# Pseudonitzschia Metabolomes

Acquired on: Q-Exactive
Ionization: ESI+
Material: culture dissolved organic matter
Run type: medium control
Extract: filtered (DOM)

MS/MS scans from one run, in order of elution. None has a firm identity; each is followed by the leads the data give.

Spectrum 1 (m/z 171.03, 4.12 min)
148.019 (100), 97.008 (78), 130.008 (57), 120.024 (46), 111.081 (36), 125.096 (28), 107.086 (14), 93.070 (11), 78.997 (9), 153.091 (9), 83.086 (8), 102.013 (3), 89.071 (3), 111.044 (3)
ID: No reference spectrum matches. No formula scored well.

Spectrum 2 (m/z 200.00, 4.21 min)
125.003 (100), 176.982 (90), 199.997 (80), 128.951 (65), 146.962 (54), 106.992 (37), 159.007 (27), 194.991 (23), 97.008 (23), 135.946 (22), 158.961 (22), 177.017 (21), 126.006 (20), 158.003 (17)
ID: Likely inorganic or metal-containing ion.

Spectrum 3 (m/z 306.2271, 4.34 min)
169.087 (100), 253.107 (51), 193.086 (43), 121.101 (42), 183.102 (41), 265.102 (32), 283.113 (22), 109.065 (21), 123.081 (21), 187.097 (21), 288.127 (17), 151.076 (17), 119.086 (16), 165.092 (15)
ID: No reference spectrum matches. No formula scored well. Fragments with one fitting formula: 121.101 C9H13+, 119.086 C9H11+.

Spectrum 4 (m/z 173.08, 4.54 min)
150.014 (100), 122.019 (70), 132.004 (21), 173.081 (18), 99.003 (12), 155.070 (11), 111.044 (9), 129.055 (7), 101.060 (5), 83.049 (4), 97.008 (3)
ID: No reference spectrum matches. No formula scored well. Fragments with one fitting formula: 155.070 C8H11O3+, 129.055 C6H9O3+, 111.044 C6H7O2+.

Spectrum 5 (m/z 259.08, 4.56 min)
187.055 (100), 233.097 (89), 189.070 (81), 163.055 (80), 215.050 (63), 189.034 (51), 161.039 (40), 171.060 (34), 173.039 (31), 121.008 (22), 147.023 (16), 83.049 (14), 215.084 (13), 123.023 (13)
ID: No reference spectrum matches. No formula scored well. Fragments with one fitting formula: 83.049 C5H7O+.

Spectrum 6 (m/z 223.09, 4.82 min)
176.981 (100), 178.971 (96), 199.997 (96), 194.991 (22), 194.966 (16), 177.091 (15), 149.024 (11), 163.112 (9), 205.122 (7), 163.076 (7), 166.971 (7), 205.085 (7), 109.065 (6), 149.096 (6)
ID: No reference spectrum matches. No formula scored well. Fragments with one fitting formula: 163.112 C11H15O+, 149.096 C10H13O+, 109.065 C7H9O+.

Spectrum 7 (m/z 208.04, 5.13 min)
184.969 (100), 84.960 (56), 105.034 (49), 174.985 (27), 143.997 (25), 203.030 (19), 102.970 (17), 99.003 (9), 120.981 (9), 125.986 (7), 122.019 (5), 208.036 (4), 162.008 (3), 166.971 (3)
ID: Likely inorganic or metal-containing ion.

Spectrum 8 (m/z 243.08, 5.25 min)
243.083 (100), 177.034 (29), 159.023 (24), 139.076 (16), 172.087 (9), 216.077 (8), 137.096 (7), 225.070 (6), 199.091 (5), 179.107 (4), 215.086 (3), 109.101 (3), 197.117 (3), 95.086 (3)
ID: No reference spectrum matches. No formula scored well. Fragments with one fitting formula: 137.096 C9H13O+, 109.101 C8H13+, 95.086 C7H11+.

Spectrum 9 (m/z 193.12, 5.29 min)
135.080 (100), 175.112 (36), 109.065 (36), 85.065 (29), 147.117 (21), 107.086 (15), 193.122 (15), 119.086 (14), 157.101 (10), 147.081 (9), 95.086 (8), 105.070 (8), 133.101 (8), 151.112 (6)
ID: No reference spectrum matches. No formula scored well. Fragments with one fitting formula: 151.112 C10H15O+, 135.080 C9H11O+, 119.086 C9H11+, 95.086 C7H11+, 85.065 C5H9O+.

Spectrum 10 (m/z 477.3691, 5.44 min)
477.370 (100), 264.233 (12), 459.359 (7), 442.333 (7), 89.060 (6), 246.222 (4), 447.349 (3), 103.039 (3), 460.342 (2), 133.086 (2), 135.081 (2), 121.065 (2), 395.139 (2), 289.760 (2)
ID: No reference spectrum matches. No formula scored well. Fragments with one fitting formula: 135.081 C9H11O+, 133.086 C6H13O3+, 121.065 C8H9O+, 103.039 C4H7O3+, 89.060 C4H9O2+. Commonly read as 133.086 (polyethylene glycol unit), 89.060 (polyethylene glycol unit), though other structures fit.

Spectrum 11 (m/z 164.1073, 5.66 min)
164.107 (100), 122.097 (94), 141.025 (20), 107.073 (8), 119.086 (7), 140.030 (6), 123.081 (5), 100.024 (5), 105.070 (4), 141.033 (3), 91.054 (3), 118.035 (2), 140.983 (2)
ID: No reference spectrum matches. No formula scored well. Fragments with one fitting formula: 123.081 C8H11O+, 122.097 C8H12N+, 119.086 C9H11+.

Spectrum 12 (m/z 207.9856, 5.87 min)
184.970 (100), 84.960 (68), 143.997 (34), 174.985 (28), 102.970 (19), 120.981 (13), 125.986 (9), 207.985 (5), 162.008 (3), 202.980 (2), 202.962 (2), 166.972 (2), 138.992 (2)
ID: Likely inorganic or metal-containing ion.

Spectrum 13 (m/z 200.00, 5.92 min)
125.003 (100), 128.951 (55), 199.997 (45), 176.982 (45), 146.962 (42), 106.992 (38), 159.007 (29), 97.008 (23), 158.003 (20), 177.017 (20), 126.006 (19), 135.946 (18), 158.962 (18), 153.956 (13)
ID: Likely inorganic or metal-containing ion.

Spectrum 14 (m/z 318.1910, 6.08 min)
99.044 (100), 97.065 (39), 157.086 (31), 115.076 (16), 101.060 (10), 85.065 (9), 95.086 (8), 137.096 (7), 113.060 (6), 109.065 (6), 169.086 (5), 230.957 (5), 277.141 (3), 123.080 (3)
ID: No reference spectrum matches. No formula scored well. Fragments with one fitting formula: 157.086 C8H13O3+, 115.076 C6H11O2+, 109.065 C7H9O+, 101.060 C5H9O2+, 99.044 C5H7O2+, 97.065 C6H9O+, 95.086 C7H11+, 85.065 C5H9O+.

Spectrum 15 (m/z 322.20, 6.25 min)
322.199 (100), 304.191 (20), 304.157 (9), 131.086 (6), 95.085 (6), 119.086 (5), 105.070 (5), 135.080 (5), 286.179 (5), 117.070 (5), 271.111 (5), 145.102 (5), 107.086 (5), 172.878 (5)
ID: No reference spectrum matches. No formula scored well. Fragments with one fitting formula: 131.086 C10H11+, 119.086 C9H11+, 117.070 C9H9+, 107.086 C8H11+, 105.070 C8H9+, 95.085 C7H11+.

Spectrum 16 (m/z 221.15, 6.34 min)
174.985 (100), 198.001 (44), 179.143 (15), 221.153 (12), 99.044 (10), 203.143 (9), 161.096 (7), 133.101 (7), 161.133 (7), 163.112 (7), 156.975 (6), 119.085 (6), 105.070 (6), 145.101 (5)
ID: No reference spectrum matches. No formula scored well. Fragments with one fitting formula: 99.044 C5H7O2+.

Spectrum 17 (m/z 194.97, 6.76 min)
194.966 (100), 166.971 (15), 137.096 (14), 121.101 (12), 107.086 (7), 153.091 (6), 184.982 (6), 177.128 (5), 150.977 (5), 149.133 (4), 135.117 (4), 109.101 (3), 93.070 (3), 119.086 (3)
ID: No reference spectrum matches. No formula scored well.

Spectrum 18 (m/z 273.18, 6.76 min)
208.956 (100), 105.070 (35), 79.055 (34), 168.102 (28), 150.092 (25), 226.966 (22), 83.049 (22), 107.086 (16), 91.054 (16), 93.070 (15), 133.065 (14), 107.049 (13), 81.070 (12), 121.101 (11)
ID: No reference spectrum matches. No formula scored well. Fragments with one fitting formula: 121.101 C9H13+, 107.086 C8H11+, 93.070 C7H9+, 83.049 C5H7O+, 81.070 C6H9+, 79.055 C6H7+.

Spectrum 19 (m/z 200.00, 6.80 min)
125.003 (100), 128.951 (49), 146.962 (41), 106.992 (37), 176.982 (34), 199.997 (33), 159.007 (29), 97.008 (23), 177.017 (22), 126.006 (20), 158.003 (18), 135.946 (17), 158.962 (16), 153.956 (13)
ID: Likely inorganic or metal-containing ion.

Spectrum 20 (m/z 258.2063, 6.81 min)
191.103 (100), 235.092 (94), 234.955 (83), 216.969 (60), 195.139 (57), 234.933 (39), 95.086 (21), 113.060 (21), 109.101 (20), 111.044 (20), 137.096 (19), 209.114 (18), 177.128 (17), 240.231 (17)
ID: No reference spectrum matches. No formula scored well. Fragments with one fitting formula: 113.060 C6H9O2+, 109.101 C8H13+, 95.086 C7H11+.

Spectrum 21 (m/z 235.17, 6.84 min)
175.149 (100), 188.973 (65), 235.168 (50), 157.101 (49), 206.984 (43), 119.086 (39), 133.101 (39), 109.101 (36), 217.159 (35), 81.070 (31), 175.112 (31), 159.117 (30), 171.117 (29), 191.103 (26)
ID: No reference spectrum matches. No formula scored well. Fragments with one fitting formula: 159.117 C12H15+, 133.101 C10H13+, 119.086 C9H11+, 109.101 C8H13+, 81.070 C6H9+.

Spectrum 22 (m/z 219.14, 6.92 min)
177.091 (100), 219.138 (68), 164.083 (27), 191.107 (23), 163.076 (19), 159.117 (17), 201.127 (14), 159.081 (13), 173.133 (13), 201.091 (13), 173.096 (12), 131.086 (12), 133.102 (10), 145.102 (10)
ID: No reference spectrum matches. No formula scored well. Fragments with one fitting formula: 173.133 C13H17+, 159.117 C12H15+, 145.102 C11H13+, 133.102 C10H13+, 131.086 C10H11+.

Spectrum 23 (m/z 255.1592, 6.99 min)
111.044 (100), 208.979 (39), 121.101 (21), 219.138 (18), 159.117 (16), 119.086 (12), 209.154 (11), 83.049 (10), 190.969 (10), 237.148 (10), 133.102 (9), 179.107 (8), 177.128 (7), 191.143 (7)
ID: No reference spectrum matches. No formula scored well. Fragments with one fitting formula: 133.102 C10H13+, 121.101 C9H13+, 119.086 C9H11+, 111.044 C6H7O2+, 83.049 C5H7O+.

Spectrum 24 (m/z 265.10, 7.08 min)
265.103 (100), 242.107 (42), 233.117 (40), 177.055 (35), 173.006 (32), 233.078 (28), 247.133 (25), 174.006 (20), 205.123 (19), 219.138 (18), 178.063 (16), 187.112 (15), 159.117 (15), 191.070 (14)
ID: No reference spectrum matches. No formula scored well. Fragments with one fitting formula: 159.117 C12H15+.

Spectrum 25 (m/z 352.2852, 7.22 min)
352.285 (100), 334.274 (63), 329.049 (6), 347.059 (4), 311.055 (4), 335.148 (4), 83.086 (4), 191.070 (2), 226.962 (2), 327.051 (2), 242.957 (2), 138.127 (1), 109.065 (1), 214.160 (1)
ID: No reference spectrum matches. No formula scored well. Fragments with one fitting formula: 83.086 C6H11+.

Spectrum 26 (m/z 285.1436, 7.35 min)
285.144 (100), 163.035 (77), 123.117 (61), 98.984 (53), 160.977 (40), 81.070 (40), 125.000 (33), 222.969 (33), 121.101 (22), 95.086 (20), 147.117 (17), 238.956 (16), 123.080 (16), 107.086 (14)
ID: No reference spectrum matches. No formula scored well. Fragments with one fitting formula: 147.117 C11H15+, 123.117 C9H15+, 123.080 C8H11O+, 121.101 C9H13+, 107.086 C8H11+, 95.086 C7H11+, 81.070 C6H9+.

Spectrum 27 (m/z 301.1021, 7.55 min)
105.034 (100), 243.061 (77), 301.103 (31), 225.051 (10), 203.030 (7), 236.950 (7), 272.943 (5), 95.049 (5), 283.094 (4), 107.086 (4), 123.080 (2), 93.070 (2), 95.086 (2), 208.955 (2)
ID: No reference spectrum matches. No formula scored well.

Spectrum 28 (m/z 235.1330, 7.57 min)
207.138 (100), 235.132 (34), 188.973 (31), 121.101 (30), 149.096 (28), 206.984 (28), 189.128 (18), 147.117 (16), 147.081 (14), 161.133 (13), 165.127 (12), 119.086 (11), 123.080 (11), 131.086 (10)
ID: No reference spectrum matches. No formula scored well. Fragments with one fitting formula: 161.133 C12H17+, 149.096 C10H13O+, 147.117 C11H15+, 131.086 C10H11+, 123.080 C8H11O+, 121.101 C9H13+, 119.086 C9H11+.

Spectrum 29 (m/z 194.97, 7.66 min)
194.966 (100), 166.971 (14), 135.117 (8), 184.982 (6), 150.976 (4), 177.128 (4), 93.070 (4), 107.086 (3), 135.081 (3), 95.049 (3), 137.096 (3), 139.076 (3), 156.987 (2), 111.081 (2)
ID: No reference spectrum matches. No formula scored well.
